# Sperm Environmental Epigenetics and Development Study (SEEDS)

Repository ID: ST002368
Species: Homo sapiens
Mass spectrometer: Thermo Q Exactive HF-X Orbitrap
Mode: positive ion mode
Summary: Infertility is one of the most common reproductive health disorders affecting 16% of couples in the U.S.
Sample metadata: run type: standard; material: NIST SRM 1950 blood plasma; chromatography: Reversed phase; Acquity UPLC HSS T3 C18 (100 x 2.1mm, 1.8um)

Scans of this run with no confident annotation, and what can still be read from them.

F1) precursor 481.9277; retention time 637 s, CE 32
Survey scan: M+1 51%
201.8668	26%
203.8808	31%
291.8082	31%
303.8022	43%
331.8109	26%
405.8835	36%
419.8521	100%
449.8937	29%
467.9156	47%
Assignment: Likely inorganic or metal-containing ion. This scan alone may not settle the call.

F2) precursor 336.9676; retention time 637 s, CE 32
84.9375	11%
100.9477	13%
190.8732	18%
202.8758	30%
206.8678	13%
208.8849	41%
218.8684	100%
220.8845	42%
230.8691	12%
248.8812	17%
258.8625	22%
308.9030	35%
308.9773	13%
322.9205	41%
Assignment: Likely inorganic or metal-containing ion. The spectrum may be mixed.

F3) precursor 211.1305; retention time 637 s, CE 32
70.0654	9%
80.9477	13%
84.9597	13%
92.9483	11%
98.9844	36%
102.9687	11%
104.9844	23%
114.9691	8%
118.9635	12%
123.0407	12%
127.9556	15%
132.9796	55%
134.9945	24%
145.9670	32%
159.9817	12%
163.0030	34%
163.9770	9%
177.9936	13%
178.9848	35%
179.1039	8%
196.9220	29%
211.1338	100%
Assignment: Not annotated. The spectrum may be mixed.

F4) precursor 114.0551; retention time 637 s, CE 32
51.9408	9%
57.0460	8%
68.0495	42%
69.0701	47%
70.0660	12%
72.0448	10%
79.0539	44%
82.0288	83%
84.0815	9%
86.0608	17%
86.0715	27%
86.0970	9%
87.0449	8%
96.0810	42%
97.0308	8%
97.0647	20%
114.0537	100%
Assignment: Likely formula C5H7NO2 ([M+H]+, ion C5H8NO2+). The spectrum may be mixed.

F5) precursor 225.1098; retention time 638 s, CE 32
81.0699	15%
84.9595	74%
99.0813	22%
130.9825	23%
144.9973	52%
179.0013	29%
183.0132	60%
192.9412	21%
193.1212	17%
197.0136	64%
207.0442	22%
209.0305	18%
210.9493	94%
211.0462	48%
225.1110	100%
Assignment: Ion formula probably C10H18NaO4+. This ion alone may not settle the call. The spectrum may be mixed.

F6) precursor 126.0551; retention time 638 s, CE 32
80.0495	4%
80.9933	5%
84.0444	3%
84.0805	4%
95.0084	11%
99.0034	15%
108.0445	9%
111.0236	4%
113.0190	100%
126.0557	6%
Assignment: Ion formula probably C6H8NO2+. Much of the strong signal is not assigned to this ion. The spectrum may be mixed.

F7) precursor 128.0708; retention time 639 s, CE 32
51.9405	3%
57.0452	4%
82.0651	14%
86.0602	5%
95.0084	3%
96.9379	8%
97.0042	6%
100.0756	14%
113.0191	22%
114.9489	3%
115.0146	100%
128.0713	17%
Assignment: Ion formula C6H10NO2+; adduct and structure open. This scan alone may not settle the call. Much of the strong signal is not assigned to this ion. The spectrum may be mixed.

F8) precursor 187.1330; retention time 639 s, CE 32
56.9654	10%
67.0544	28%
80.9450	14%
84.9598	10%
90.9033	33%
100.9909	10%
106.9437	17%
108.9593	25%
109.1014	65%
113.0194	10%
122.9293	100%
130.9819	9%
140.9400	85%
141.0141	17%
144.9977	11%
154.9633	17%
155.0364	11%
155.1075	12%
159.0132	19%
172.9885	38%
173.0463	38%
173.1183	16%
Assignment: Ion formula probably C10H19O3+. Much of the strong signal is not assigned to this ion. The spectrum may be mixed.

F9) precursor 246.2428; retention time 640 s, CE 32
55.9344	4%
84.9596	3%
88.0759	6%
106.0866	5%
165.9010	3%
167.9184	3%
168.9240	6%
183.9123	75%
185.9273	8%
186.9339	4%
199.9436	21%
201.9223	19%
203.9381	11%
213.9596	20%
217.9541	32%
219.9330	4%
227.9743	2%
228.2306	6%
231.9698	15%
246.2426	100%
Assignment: Ion formula probably C14H32NO2+. Much of the strong signal is not assigned to this ion. The spectrum may be mixed.

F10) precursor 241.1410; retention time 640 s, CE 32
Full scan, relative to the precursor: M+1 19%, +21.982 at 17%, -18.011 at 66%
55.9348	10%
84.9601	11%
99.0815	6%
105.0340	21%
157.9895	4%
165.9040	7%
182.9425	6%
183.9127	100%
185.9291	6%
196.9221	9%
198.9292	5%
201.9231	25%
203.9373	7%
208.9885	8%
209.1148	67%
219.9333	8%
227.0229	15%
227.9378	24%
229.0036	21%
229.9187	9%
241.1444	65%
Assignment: Ion formula probably C17H19O+. The selected precursor is its M+2 isotope peak.

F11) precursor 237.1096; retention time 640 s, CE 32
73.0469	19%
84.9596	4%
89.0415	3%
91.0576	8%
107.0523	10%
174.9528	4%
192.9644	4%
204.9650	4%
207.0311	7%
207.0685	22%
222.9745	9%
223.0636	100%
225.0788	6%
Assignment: Likely siloxane background ion. The spectrum may be mixed.

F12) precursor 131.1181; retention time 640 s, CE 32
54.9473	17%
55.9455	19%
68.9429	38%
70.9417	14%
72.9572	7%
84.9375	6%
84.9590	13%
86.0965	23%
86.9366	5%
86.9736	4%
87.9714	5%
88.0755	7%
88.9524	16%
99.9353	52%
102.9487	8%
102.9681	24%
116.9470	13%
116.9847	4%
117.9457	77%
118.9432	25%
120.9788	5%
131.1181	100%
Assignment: Likely inorganic or metal-containing ion. The spectrum may be mixed.

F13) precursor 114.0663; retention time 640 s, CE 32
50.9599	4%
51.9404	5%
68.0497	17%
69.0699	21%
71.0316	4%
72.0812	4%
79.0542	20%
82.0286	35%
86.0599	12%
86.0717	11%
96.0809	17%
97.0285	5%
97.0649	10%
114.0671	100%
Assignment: Ion formula C4H8N3O+; adduct and structure open. The spectrum may be mixed.

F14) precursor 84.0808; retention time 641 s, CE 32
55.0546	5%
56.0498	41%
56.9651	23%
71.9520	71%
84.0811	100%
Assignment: Ion formula C5H10N+; adduct and structure open. The spectrum may be mixed.

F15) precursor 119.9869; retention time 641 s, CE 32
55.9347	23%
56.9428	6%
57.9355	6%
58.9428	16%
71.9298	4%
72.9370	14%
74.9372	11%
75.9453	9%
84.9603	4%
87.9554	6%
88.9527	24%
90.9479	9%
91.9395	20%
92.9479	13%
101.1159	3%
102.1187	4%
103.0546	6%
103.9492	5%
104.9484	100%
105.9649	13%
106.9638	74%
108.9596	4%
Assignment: Likely inorganic or metal-containing ion. The spectrum may be mixed.

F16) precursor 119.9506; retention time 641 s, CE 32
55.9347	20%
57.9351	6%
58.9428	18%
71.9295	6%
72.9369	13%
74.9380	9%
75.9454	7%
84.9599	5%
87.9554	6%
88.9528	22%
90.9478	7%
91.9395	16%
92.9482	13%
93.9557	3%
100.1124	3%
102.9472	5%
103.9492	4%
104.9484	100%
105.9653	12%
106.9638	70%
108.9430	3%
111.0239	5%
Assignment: Likely inorganic or metal-containing ion. The spectrum may be mixed.

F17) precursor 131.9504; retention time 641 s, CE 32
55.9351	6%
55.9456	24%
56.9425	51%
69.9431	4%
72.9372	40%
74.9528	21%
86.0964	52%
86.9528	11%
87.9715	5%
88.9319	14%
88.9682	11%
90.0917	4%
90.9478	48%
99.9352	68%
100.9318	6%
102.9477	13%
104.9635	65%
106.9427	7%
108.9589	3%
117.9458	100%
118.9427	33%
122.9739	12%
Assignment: Likely inorganic or metal-containing ion. The spectrum may be mixed.

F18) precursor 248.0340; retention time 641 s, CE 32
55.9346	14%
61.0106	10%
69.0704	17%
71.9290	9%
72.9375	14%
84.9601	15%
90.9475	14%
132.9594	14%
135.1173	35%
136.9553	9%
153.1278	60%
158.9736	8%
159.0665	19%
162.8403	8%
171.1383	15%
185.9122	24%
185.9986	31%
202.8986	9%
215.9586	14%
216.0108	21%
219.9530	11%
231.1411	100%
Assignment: Likely inorganic or metal-containing ion. This scan alone may not settle the call. The spectrum may be mixed.

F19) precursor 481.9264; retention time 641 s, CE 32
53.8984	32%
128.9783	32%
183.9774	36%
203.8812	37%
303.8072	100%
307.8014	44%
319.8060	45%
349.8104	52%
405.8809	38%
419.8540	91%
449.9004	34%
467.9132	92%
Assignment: Likely inorganic or metal-containing ion.

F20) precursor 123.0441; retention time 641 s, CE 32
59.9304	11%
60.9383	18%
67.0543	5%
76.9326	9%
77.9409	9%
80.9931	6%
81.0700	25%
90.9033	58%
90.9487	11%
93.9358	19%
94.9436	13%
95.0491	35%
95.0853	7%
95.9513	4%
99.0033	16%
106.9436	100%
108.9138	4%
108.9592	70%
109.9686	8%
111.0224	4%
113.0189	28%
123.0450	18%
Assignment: Ion formula C7H7O2+; adduct and structure open. Possibly formed in the source. Much of the strong signal is not assigned to this ion. The spectrum may be mixed.

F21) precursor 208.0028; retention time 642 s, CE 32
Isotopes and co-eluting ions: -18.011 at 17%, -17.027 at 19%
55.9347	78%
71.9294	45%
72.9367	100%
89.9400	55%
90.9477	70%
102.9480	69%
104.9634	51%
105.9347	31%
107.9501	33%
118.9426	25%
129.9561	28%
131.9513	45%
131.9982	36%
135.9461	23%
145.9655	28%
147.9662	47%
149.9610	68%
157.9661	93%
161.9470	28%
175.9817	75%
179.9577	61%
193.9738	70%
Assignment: Likely inorganic or metal-containing ion.

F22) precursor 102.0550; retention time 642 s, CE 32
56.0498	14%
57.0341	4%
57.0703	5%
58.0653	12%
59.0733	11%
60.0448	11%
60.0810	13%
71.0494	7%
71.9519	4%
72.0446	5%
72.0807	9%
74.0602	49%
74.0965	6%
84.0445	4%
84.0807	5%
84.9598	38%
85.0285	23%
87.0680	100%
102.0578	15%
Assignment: Likely formula C4H7NO2 ([M+H]+, ion C4H8NO2+). The spectrum may be mixed.
